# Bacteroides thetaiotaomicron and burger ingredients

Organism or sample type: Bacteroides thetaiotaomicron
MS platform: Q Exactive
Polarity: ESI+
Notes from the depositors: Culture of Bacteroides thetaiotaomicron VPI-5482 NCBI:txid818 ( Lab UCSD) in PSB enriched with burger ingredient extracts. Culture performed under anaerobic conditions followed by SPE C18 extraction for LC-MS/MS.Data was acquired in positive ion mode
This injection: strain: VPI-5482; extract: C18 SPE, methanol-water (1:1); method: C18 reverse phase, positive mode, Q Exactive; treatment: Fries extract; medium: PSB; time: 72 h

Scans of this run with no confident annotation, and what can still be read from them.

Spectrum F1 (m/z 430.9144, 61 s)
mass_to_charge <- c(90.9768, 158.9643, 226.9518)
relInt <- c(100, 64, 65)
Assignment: Reads as salt cluster ion (C6H6O12Na7+).

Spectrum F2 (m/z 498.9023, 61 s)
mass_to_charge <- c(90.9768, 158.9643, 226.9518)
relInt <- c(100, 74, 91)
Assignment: Reads as salt cluster ion (C7H3O10F6Na6+).

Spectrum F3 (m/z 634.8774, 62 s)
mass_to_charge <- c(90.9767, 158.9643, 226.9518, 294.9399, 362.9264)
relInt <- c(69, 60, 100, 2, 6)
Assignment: Reads as inorganic or metal-containing ion.

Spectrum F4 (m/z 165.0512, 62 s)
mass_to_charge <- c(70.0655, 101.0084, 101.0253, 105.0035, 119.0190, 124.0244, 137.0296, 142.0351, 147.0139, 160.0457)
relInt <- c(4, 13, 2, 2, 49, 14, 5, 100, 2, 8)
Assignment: Reads as magnesium adduct ion (MgC6H9N2O2+).

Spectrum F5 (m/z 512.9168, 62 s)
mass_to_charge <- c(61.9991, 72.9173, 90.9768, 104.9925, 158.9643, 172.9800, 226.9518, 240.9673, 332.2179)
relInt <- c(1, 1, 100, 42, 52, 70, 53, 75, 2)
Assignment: Reads as inorganic or metal-containing ion.

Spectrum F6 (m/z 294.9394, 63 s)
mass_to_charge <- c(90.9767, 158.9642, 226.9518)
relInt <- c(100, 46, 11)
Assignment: Reads as inorganic or metal-containing ion.

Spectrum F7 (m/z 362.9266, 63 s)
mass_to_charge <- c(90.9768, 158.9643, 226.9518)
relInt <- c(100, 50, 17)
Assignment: Reads as inorganic or metal-containing ion.

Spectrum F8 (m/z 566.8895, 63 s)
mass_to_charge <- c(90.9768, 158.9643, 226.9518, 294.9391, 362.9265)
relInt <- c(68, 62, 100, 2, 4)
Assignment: Reads as inorganic or metal-containing ion.

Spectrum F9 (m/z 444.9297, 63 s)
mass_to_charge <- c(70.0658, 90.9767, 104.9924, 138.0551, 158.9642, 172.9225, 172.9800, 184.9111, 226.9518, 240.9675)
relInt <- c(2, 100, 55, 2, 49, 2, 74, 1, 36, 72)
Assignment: Reads as inorganic or metal-containing ion.

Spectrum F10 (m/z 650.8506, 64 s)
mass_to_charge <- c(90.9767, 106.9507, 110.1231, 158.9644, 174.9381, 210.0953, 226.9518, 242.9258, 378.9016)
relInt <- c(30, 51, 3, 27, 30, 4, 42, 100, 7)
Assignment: Reads as inorganic or metal-containing ion.

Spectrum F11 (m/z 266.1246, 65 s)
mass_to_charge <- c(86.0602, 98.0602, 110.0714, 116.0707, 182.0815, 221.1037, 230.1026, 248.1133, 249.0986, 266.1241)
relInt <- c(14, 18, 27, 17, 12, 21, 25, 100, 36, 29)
label <- c("C4H8NO+ loss of C6H12O6", "C5H8NO+ loss of C5H12O6", NA, "C5H10NO2+ loss of C5H10O5", "C9H12NO3+ loss of CH8O4", NA, "C10H16NO5+ loss of 2 H2O", "C10H18NO6+ loss of H2O", NA, "precursor")
Assignment: Likely formula C10H19NO7 ([M+H]+, ion C10H20NO7+).
Chance of each structure for C10H19NO7 [M+H]+: 1-[(3-carboxypropyl)amino]-1-deoxy-fructofuranose, O=C(O)CCCNCC1(O)OC(CO)C(O)C1O: 10%; O=CC(NCCCC(=O)O)C(O)C(O)C(O)CO (in silico): 3%; other: 87%

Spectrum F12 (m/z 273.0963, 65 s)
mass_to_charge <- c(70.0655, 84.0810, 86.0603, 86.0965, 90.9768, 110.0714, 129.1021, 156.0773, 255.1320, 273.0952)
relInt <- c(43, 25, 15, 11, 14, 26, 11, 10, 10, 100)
label <- c("C4H8N+", "C5H10N+ loss of C6H4N3NaO3", "C4H8NO+ loss of C7H6N3NaO2", "C5H12N+ loss of C6H2N3NaO3", NA, "C5H8N3+ loss of C6H6NNaO3", NA, "C6H10N3O2+ loss of C5H4NNaO", NA, "precursor")
Assignment: Likely formula C11H14N4O3 ([M+Na]+, ion C11H14N4NaO3+). Class: Carboxylic acids and derivatives. This ion alone may not settle the call.

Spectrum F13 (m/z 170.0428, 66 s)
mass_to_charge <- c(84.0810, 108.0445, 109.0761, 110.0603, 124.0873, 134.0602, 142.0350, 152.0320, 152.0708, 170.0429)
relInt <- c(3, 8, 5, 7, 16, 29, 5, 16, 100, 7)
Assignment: Composition C5H9NNaO4+; not identified further.

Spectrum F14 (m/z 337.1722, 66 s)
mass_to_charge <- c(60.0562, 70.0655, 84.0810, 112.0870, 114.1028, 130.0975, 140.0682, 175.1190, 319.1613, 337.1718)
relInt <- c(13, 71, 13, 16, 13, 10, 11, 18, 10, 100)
label <- c(NA, "C4H8N+", "C5H10N+", "C5H10N3+", "C5H12N3+", "C5H12N3O+", NA, "C6H15N4O2+ loss of C6H10O5", "C12H23N4O6+ loss of H2O", "precursor")
Assignment: Likely formula C12H24N4O7 ([M+H]+, ion C12H25N4O7+). This scan alone may not settle the call.
Chance of each structure for C12H24N4O7 [M+H]+: N2-Fructopyranosylarginine, N=C(N)NCCCC(NCC1(O)OCC(O)C(O)C1O)C(=O)O: 20%; NC(N)=NCCCC(NCC(=O)C(O)C(O)C(O)CO)C(=O)O: 8%; NC(N)=NCCCC(NC1C(O)OC(CO)C(O)C1O)C(=O)O: 4%; other: 68%

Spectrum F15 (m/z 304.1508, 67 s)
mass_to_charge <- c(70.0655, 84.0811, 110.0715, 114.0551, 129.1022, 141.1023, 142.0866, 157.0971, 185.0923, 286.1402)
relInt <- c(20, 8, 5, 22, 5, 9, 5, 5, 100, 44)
label <- c("C4H8N+", "C5H10N+", "C5H8N3+ loss of C7H14O6", "C5H8NO2+ (piece *CN1CCC1C(=O)O)", "C6H13N2O+ loss of C6H9NO5", "C7H13N2O+ loss of C5H9NO5", "C7H12NO2+ loss of C5H10N2O4", "C7H13N2O2+ loss of C5H9NO4", "C8H13N2O3+ loss of C4H9NO3", "C12H20N3O5+ loss of H2O")
Assignment: Likely Nicotianamine, NC(CCNC(CCN1CCC1C(=O)O)C(=O)O)C(=O)O (C12H21N3O6, [M+H]+). Class: Carboxylic acids and derivatives.
Chance of each structure for C12H21N3O6 [M+H]+: Nicotianamine, NC(CCNC(CCN1CCC1C(=O)O)C(=O)O)C(=O)O: 74%; other: 26%

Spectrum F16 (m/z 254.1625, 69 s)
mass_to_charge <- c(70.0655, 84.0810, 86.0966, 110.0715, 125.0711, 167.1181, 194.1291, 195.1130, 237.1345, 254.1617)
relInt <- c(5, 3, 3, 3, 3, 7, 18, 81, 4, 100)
label <- c("C4H8N+ loss of C7H12N4O2", "C5H10N+ loss of C6H10N4O2", "C5H12N+ loss of C6H8N4O2", NA, NA, "C9H15N2O+ loss of C2H5N3O", "C10H16N3O+ loss of CH4N2O", "C10H15N2O2+ loss of CH5N3", "C11H17N4O2+ loss of NH3", "precursor")
Assignment: [M+H]+ of C11H19N5O2; a weak lead is Verpacamide A, NC(N)=NCCCC1NC(=O)C2CCCN2C1=O or something close to it. Class: Carboxylic acids and derivatives.
Chance of each structure for C11H19N5O2 [M+H]+: Verpacamide A, NC(N)=NCCCC1NC(=O)C2CCCN2C1=O: 59%; other: 41%

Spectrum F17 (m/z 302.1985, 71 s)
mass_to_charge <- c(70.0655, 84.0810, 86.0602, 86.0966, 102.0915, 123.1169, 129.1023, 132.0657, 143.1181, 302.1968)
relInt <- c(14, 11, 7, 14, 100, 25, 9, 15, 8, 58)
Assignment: Low-mass fragments fit 143.1181 C7H15N2O+, 129.1023 C6H13N2O+, 123.1169 C9H15+, 102.0915 C5H12NO+, 86.0966 C5H12N+, 86.0602 C4H8NO+, 84.0810 C5H10N+, 70.0655 C4H8N+.

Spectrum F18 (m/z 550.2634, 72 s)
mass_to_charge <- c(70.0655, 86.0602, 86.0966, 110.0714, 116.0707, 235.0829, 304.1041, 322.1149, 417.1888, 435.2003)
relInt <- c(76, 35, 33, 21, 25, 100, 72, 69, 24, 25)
label <- c("C4H8N+", "C4H8NO+", "C5H12N+", "C5H8N3+", "C5H10NO2+", "C10H11N4O3+", NA, "C13H16N5O5+", "C19H25N6O5+ loss of C5H11NO3", NA)
Assignment: Likely formula C24H35N7O8 ([M+H]+, ion C24H36N7O8+). Class: Polypeptides.

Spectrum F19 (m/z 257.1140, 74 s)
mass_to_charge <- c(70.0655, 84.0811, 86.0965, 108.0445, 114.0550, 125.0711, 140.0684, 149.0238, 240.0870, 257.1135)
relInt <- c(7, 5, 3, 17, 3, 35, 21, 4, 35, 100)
label <- c("C4H8N+ loss of C7H9NO5", "C5H10N+ loss of C6H7NO5", "C5H12N+ loss of C6H5NO5", "C6H6NO+ loss of C5H11NO4", "C5H8NO2+ loss of C6H9NO3", "C6H9N2O+ loss of C5H8O4", NA, "C8H5O3+ loss of C3H12N2O2", "C11H14NO5+ loss of NH3", "precursor")
Assignment: [M+H]+ of C11H16N2O5; best candidate, uncertain: 1-(beta-Ribofuranosyl)-1,4-dihydronicotinamide, NC(=O)C1=CN(C2OC(CO)C(O)C2O)C=CC1.
Chance of each structure for C11H16N2O5 [M+H]+: 1-(beta-Ribofuranosyl)-1,4-dihydronicotinamide, NC(=O)C1=CN(C2OC(CO)C(O)C2O)C=CC1: 54%; NC(=O)C1=CN(C2(O)COC(CO)C2O)C=CC1: 3%; other: 43%

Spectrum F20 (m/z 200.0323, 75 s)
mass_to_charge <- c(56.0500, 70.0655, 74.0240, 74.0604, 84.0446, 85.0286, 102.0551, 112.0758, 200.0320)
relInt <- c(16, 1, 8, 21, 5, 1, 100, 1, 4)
label <- c("C3H6N+ loss of CH5O6P", NA, "C2H4NO2+ loss of C2H7O4P", "C3H8NO+ loss of CH3O5P", "C4H6NO+ loss of H5O5P", NA, "C4H8NO2+ (piece *CCC(N)C(=O)O)", NA, "precursor")
Assignment: Likely o-phosphohomoserine, NC(CCOP(=O)(O)O)C(=O)O (C4H10NO6P, [M+H]+). Class: Carboxylic acids and derivatives.
Chance of each structure for C4H10NO6P [M+H]+: o-phosphohomoserine, NC(CCOP(=O)(O)O)C(=O)O: 75%; phosphono (2S)-2-amino-4-hydroxybutanoate, NC(CCO)C(=O)OP(=O)(O)O: 4%; other: 21%

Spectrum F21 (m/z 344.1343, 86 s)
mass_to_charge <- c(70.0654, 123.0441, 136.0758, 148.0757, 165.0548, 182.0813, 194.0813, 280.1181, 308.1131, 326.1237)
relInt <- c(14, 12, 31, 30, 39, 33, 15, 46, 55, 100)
label <- c("C4H8N+", "C7H7O2+", "C8H10NO+", "C9H10NO+ loss of C6H12O7", "C9H9O3+ loss of C6H13NO5", "C9H12NO3+ loss of C6H10O5", "C10H12NO3+ loss of C5H10O5", "C14H18NO5+ loss of CH2O2 + H2O", "C15H18NO6+ loss of 2 H2O", "C15H20NO7+ loss of H2O")
Assignment: Likely N-Fructosyl tyrosine, O=C(O)C(Cc1ccc(O)cc1)NCC1(O)OC(CO)C(O)C1O or a close isomer (C15H21NO8, [M+H]+). Class: Carboxylic acids and derivatives.
Chance of each structure for C15H21NO8 [M+H]+: N-Fructosyl tyrosine, O=C(O)C(Cc1ccc(O)cc1)NCC1(O)OC(CO)C(O)C1O: 27%; N-(1-deoxy-fructopyranos-1-yl)-tyrosine betaine, O=C(O)C(Cc1ccc(O)cc1)NCC1(O)OCC(O)C(O)C1O: 15%; O=C(O)C(Cc1ccc(O)cc1)NCC(=O)C(O)C(O)C(O)CO: 3%; other: 55%

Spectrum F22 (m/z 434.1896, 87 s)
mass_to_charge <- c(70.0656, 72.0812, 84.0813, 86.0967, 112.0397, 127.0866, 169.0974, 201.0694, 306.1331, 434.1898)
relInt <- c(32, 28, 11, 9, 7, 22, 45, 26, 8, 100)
label <- c("C4H8N+", "C4H10N+", "C5H10N+", "C5H12N+", "C5H6NO2+", "C6H11N2O+", "C8H13N2O2+", NA, NA, "precursor")
Assignment: Likely formula C17H31N5O4S2 ([M+H]+, ion C17H32N5O4S2+). This scan alone may not settle the call.

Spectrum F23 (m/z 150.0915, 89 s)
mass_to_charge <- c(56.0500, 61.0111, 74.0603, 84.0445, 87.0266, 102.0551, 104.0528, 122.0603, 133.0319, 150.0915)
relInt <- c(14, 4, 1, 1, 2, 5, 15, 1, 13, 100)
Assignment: Low-mass fragments fit 122.0603 C7H8NO+, 84.0445 C4H6NO+, 56.0500 C3H6N+.

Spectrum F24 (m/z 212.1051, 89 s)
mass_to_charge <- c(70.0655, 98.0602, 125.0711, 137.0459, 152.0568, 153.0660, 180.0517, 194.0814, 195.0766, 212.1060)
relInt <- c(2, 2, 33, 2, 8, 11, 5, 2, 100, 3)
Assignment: Unassigned.

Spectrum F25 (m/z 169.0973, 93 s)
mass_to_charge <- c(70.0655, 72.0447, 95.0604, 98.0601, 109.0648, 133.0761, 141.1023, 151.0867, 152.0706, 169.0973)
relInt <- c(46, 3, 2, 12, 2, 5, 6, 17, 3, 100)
label <- c("C4H8N+ loss of C4H5NO2", "C3H6NO+ loss of C5H7NO", "C5H7N2+ loss of C3H6O2", "C5H8NO+ loss of C3H5NO", "C7H9O+ loss of CH4N2O", "C8H9N2+ loss of 2 H2O", "C7H13N2O+ loss of CO", "C8H11N2O+ loss of H2O", "C8H10NO2+ loss of NH3", "precursor")
Assignment: [M+H]+ of C8H12N2O2; best candidate, uncertain: Cyclo(-Ala-Pro), CC1N=C(O)C2CCCN2C1=O. Class: Carboxylic acids and derivatives.
Chance of each structure for C8H12N2O2 [M+H]+: Cyclo(-Ala-Pro), CC1N=C(O)C2CCCN2C1=O: 70%; other: 30%

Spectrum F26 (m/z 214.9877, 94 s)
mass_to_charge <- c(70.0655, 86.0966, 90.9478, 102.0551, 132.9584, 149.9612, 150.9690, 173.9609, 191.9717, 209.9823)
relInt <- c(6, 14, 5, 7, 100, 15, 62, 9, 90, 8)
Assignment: Reads as inorganic or metal-containing ion.

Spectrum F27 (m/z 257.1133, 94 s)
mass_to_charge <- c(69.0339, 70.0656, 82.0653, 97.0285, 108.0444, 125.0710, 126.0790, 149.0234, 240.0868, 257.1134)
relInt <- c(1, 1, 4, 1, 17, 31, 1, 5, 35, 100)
label <- c(NA, NA, "C5H8N+ loss of C6H9NO5", "C5H5O2+ loss of C6H12N2O3", "C6H6NO+ loss of C5H11NO4", "C6H9N2O+ loss of C5H8O4", NA, "C8H5O3+ loss of C3H12N2O2", "C11H14NO5+ loss of NH3", "precursor")
Assignment: [M+H]+ of C11H16N2O5; best candidate, uncertain: 1-(beta-Ribofuranosyl)-1,4-dihydronicotinamide, NC(=O)C1=CN(C2OC(CO)C(O)C2O)C=CC1.
Chance of each structure for C11H16N2O5 [M+H]+: 1-(beta-Ribofuranosyl)-1,4-dihydronicotinamide, NC(=O)C1=CN(C2OC(CO)C(O)C2O)C=CC1: 59%; NC(=O)C1=CN(C2(O)COC(CO)C2O)C=CC1: 3%; other: 38%

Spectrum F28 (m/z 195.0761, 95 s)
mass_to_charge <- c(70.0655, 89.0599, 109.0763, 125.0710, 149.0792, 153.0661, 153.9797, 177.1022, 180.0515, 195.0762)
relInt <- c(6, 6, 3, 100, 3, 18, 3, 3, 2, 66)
label <- c("C4H8N+ loss of C5H3NO3", NA, NA, "C6H9N2O+ loss of C3H2O2", NA, "C7H9N2O2+ loss of C2H2O", NA, NA, NA, "precursor")
Assignment: [M+H-H2O]+ of C9H12N2O4; a weak lead is O=C(O)CC1NC(=O)C2CCCN2C1=O or something close to it.
Chance of each structure for C9H12N2O4 [M+H-H2O]+: O=C(O)CC1NC(=O)C2CCCN2C1=O: 58%; other: 42%

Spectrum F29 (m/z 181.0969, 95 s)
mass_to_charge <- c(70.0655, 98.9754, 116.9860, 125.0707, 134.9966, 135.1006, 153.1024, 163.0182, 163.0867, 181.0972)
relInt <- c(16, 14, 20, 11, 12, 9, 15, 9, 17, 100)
label <- c("C4H8N+ loss of C5H5NO2", NA, NA, "C6H9N2O+ loss of C3H4O", NA, NA, "C8H13N2O+ loss of CO", NA, "C9H11N2O+ loss of H2O", "precursor")
Assignment: Composition C9H13N2O2+; not identified further. This scan alone may not settle the call.

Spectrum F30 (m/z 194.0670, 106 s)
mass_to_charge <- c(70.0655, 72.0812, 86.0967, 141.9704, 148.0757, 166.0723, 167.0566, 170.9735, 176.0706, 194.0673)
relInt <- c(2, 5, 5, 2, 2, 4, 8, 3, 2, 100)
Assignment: Best ion formula, uncertain: C7H8N5O2+. The call may need more than this one scan.

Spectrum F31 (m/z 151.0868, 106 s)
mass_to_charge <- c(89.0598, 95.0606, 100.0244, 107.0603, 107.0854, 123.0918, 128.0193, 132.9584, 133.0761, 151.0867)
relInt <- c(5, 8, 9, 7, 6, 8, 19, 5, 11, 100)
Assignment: Composition C8H11N2O+; not identified further.

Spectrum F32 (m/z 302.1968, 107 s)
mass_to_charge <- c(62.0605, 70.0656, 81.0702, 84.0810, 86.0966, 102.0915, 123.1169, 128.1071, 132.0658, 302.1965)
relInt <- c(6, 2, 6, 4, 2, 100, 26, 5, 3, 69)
label <- c("C2H8NO+", NA, "C6H9+", NA, NA, "C5H12NO+", "C9H15+ loss of C6H13NO5", "C7H14NO+ loss of C8H14O4", NA, "precursor")
Assignment: [M+H]+ of C15H27NO5; best candidate, uncertain: CC1(C)CC(OC(=O)CCC(=O)O)CC(C)(C)N1CCO.
Chance of each structure for C15H27NO5 [M+H]+: CC1(C)CC(OC(=O)CCC(=O)O)CC(C)(C)N1CCO: 65%; CC1(C)CC(O)CC(C)(C)N1CCOC(=O)CCC(=O)O: 5%; CCON1C(C)(C)CC(OC(=O)CCC(=O)O)CC1(C)C: 4%; CC(O)N1C(C)(C)CC(OC(=O)CCC(=O)O)CC1(C)C: 3%; other: 23%

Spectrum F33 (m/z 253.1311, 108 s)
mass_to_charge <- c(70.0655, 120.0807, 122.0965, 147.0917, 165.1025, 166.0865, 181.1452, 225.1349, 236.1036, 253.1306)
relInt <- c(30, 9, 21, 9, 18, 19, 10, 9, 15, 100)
label <- c("C4H8N+ loss of C7H9N3O3", "C8H10N+ loss of C3H7N3O3", "C8H12N+ loss of C3H5N3O3", "C9H11N2+ loss of C2H6N2O3", "C9H13N2O+ loss of C2H4N2O2", "C9H12NO2+ loss of C2H5N3O", "C9H17N4+ loss of C2O3", "C10H17N4O2+ loss of CO", "C11H14N3O3+ loss of NH3", "precursor")
Assignment: Likely formula C11H16N4O3 ([M+H]+, ion C11H17N4O3+).

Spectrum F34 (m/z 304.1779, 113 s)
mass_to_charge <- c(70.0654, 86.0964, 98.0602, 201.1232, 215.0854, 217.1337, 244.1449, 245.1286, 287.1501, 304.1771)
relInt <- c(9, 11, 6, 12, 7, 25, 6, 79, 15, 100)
label <- c("C4H8N+", "C5H12N+", "C5H8NO+", NA, NA, "C13H17N2O+ loss of C2H5N3O", "C14H18N3O+ loss of CH4N2O", "C14H17N2O2+ loss of CH5N3", "C15H19N4O2+ loss of NH3", "precursor")
Assignment: Likely N=C(N)NCCCC1NC(=O)C(Cc2ccccc2)NC1=O or a close isomer (C15H21N5O2, [M+H]+). Class: Carboxylic acids and derivatives.
Chance of each structure for C15H21N5O2 [M+H]+: N=C(N)NCCCC1NC(=O)C(Cc2ccccc2)NC1=O: 74%; other: 26%
